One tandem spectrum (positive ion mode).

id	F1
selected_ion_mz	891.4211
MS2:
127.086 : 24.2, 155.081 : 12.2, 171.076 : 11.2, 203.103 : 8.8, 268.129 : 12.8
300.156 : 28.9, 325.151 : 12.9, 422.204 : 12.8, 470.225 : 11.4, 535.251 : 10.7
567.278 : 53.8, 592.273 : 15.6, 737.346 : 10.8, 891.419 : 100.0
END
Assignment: Small ions: 171.076 C7H11N2O3+. Observed at 130 s.

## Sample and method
Organism: Burkholderia
Instrument: Orbitrap ID-X
Sample: medium: 2S4G; extract: XAD resin; method: Orbitrap ID-X LC-MS/MS
Data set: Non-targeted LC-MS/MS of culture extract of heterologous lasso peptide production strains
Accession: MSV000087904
